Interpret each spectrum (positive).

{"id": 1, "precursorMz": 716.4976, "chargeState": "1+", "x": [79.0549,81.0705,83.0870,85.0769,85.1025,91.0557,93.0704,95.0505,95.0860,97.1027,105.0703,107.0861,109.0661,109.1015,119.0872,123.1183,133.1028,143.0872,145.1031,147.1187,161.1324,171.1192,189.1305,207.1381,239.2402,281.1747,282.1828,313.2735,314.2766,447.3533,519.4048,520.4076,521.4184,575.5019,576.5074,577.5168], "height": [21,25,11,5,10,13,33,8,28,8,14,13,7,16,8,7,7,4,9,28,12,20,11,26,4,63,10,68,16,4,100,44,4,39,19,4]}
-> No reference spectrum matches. No confident formula. Low-mass fragments fit 161.1324 C12H17+, 109.1015 C8H13+, 107.0861 C8H11+, 105.0703 C8H9+, 95.0860 C7H11+, 93.0704 C7H9+, 81.0705 C6H9+, 79.0549 C6H7+. Retention 352 s.

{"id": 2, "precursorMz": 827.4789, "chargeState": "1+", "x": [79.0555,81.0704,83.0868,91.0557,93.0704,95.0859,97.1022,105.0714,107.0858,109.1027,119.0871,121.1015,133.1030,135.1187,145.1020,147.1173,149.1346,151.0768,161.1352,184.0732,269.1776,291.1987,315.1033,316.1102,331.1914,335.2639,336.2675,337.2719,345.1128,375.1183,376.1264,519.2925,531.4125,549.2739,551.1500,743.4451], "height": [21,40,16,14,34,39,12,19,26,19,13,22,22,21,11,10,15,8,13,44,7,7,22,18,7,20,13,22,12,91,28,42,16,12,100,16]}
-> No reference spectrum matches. No confident formula. Low-mass fragments fit 147.1173 C11H15+, 145.1020 C11H13+, 107.0858 C8H11+, 97.1022 C7H13+, 95.0859 C7H11+, 93.0704 C7H9+, 81.0704 C6H9+. Retention 351 s.

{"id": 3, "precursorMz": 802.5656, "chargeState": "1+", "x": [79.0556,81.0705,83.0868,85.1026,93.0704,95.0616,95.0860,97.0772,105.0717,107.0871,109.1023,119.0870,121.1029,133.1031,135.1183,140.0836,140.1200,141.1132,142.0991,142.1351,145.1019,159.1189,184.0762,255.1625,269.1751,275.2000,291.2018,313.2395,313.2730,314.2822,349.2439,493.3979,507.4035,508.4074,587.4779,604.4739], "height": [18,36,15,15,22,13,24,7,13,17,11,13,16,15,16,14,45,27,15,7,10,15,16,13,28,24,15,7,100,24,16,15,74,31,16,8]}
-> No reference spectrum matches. No confident formula. Low-mass fragments fit 145.1019 C11H13+, 141.1132 C6H13N4+, 109.1023 C8H13+, 97.0772 C5H9N2+, 95.0860 C7H11+, 93.0704 C7H9+, 81.0705 C6H9+. Retention 357 s.

{"id": 4, "precursorMz": 721.4521, "chargeState": "1+", "x": [79.0548,81.0704,83.0861,91.0547,93.0703,95.0506,95.0859,105.0702,107.0858,109.0651,109.1014,117.0702,119.0857,121.1013,123.0809,129.0699,131.0857,133.1011,135.1185,143.0857,145.1012,147.1167,149.1345,159.1169,161.1323,171.1166,189.1272,207.1379,261.2209,281.1744,282.1776,335.2576,336.2610,541.3885,542.3918,543.3948], "height": [45,34,7,28,56,12,31,27,26,6,10,6,20,18,6,13,7,14,11,8,13,46,6,5,15,33,11,27,7,63,13,70,19,100,45,6], "label": ["C6H7+","C6H9+","C6H11+","C7H7+","C7H9+","","C7H11+","C8H9+","C8H11+","C7H9O+","C8H13+","C9H9+","C9H11+","","C8H11O+","C10H9+","C10H11+","C10H13+","","C11H11+","C11H13+","C11H15+","","C12H15+","C12H17+","C13H15+","C13H17O+","C13H19O2+","C18H29O+","C16H25O4+","","C21H35O3+","","C34H53O5+","",""]}
-> Tentative composition C40H65O11+. This ion alone may not settle the call. (p = 0.67). Retention 340 s.

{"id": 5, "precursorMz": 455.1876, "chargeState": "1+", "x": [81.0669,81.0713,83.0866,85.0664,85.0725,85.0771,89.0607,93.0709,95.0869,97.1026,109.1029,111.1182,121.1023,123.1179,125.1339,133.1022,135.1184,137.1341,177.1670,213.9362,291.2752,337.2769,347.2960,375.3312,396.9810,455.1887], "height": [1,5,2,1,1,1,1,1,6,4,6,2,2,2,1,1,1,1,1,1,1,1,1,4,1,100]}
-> Tentative composition C20H32NaO10+. This ion alone may not settle the call. Retention 346 s.

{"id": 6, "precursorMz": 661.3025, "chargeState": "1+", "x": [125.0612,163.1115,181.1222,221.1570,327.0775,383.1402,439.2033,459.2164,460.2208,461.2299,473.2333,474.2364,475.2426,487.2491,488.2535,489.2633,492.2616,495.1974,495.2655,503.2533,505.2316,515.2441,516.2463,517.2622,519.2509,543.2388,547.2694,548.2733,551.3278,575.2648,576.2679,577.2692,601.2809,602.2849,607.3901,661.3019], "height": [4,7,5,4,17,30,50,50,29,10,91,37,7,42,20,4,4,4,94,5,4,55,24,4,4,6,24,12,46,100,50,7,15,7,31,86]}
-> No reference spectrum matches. No confident formula. Precursor loses C2H4O2 to 601.2809, C6H10O4 to 515.2441. Retention 353 s.

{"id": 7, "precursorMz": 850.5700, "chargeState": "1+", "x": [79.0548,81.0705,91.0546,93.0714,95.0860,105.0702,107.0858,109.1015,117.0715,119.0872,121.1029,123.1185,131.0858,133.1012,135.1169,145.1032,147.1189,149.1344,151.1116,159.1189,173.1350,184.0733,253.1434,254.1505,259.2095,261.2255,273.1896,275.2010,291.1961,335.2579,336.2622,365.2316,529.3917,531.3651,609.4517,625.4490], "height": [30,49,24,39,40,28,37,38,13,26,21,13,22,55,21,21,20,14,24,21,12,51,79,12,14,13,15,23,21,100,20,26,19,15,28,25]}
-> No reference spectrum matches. No confident formula. Low-mass fragments fit 135.1169 C10H15+, 133.1012 C10H13+, 131.0858 C10H11+, 109.1015 C8H13+, 107.0858 C8H11+, 105.0702 C8H9+, 95.0860 C7H11+, 91.0546 C7H7+, 81.0705 C6H9+, 79.0548 C6H7+. Possible markers: 91.0546 (benzyl or tropylium). Retention 350 s.

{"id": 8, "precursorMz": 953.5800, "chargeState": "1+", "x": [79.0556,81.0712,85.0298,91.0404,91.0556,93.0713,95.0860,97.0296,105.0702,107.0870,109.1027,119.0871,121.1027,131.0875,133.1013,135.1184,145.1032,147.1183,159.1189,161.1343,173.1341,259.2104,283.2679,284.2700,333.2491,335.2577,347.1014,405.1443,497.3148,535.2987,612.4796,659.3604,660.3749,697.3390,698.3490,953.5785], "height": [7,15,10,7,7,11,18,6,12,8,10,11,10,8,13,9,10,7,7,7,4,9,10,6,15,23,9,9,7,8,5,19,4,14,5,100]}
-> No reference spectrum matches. No confident formula. Low-mass fragments fit 133.1013 C10H13+, 105.0702 C8H9+, 95.0860 C7H11+. Retention 354 s.

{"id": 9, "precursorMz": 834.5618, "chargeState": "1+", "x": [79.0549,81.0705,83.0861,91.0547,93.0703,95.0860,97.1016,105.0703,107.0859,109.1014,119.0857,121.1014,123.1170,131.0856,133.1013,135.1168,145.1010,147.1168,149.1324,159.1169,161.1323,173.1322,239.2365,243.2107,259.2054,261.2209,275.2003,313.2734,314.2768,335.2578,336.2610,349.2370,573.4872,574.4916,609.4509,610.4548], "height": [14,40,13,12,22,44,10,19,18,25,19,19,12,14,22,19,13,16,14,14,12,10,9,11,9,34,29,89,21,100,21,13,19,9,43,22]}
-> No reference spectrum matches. No confident formula. Low-mass fragments fit 173.1322 C13H17+, 161.1323 C12H17+, 159.1169 C12H15+, 149.1324 C11H17+, 147.1168 C11H15+, 145.1010 C11H13+, 135.1168 C10H15+, 133.1013 C10H13+, 131.0856 C10H11+, 123.1170 C9H15+, 119.0857 C9H11+, 109.1014 C8H13+, 107.0859 C8H11+, 105.0703 C8H9+, 97.1016 C7H13+, 95.0860 C7H11+, 93.0703 C7H9+, 91.0547 C7H7+, 83.0861 C6H11+, 81.0705 C6H9+, 79.0549 C6H7+. Retention 351 s.

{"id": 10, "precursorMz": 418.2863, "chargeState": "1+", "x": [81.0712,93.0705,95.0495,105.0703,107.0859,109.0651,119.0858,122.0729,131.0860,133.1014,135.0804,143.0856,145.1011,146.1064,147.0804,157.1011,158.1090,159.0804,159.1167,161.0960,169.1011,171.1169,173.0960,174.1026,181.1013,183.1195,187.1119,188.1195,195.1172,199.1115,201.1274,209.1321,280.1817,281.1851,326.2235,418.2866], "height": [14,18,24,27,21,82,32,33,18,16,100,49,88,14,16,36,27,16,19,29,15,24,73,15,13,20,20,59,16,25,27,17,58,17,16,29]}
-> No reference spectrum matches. Candidate ion formulas, none certain: C27H36N3O+, score 0.18. Low-mass fragments fit 174.1026 C10H12N3+, 171.1169 C13H15+, 169.1011 C13H13+, 159.1167 C12H15+, 157.1011 C12H13+, 145.1011 C11H13+, 143.0856 C11H11+, 133.1014 C10H13+, 131.0860 C10H11+, 119.0858 C9H11+, 107.0859 C8H11+, 105.0703 C8H9+, 95.0495 C6H7O+, 93.0705 C7H9+. Retention 352 s.

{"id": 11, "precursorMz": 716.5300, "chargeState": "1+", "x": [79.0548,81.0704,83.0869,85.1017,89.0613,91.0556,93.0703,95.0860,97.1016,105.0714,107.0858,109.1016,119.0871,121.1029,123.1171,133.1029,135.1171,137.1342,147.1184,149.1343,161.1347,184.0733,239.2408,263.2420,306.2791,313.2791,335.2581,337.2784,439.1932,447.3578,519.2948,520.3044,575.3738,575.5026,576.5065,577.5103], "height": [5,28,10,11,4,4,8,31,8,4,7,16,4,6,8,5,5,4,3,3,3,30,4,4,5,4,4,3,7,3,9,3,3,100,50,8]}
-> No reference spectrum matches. No confident formula. Low-mass fragments fit 135.1171 C10H15+, 123.1171 C9H15+, 109.1016 C8H13+, 107.0858 C8H11+, 97.1016 C7H13+, 95.0860 C7H11+, 93.0703 C7H9+, 85.1017 C6H13+, 81.0704 C6H9+, 79.0548 C6H7+. Retention 337 s.

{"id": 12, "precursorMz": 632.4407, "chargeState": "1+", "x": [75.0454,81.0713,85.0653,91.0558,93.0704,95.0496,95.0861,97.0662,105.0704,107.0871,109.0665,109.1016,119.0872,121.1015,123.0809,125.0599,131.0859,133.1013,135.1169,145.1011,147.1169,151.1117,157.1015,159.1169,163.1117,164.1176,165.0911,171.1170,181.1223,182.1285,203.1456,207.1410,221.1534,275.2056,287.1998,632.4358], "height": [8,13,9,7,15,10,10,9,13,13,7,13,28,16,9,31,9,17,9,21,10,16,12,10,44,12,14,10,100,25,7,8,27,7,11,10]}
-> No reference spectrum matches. No confident formula. Low-mass fragments fit 171.1170 C13H15+, 159.1169 C12H15+, 157.1015 C12H13+, 147.1169 C11H15+, 145.1011 C11H13+, 135.1169 C10H15+, 133.1013 C10H13+, 131.0859 C10H11+, 123.0809 C8H11O+, 109.1016 C8H13+, 105.0704 C8H9+, 95.0861 C7H11+, 95.0496 C6H7O+, 93.0704 C7H9+, 85.0653 C5H9O+. Retention 346 s.

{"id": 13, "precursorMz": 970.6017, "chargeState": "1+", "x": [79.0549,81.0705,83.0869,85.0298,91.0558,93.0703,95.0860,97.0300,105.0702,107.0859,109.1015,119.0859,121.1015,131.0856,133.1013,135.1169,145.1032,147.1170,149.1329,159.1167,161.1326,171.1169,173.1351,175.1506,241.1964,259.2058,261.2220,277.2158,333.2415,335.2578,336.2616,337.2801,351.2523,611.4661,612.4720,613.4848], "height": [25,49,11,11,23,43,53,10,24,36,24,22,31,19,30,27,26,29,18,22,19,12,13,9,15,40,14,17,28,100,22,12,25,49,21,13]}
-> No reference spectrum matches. No confident formula. Low-mass fragments fit 171.1169 C13H15+, 161.1326 C12H17+, 159.1167 C12H15+, 149.1329 C11H17+, 147.1170 C11H15+, 135.1169 C10H15+, 133.1013 C10H13+, 131.0856 C10H11+, 119.0859 C9H11+, 109.1015 C8H13+, 107.0859 C8H11+, 105.0702 C8H9+, 95.0860 C7H11+, 93.0703 C7H9+, 81.0705 C6H9+, 79.0549 C6H7+. Retention 346 s.

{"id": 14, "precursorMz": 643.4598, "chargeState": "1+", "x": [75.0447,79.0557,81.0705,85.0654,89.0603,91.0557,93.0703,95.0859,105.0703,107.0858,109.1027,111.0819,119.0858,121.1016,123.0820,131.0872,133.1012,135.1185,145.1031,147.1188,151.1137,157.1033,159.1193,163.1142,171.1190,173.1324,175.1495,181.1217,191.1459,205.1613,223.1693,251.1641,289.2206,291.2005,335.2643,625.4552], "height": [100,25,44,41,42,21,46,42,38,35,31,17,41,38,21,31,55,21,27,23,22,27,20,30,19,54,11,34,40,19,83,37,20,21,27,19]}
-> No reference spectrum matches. No confident formula. Low-mass fragments fit 173.1324 C13H17+, 133.1012 C10H13+, 119.0858 C9H11+, 107.0858 C8H11+, 105.0703 C8H9+, 95.0859 C7H11+, 93.0703 C7H9+, 89.0603 C4H9O2+, 85.0654 C5H9O+, 81.0705 C6H9+, 75.0447 C3H7O2+. Possible markers: 89.0603 (polyethylene glycol unit). Retention 347 s.

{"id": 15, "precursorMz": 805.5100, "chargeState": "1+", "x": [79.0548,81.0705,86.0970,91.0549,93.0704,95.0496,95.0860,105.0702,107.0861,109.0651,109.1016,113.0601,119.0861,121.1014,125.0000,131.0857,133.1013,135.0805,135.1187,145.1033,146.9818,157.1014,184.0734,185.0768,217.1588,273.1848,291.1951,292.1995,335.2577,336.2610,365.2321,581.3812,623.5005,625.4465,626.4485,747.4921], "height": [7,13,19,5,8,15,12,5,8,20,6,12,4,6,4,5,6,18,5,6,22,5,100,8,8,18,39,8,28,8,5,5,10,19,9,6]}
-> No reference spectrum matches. No confident formula. Precursor loses C6H12O6 to 625.4465. Low-mass fragments fit 133.1013 C10H13+, 131.0857 C10H11+, 113.0601 C6H9O2+, 109.1016 C8H13+, 109.0651 C7H9O+, 107.0861 C8H11+, 105.0702 C8H9+, 95.0860 C7H11+, 95.0496 C6H7O+, 93.0704 C7H9+, 91.0549 C7H7+, 86.0970 C5H12N+, 81.0705 C6H9+, 79.0548 C6H7+. Retention 338 s.

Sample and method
Sample origin: Zea mays
Acquired on: Q-Exactive
Method: Q-Exactive LC-MS/MS
Health: healthy
Project: 3D-Maize I
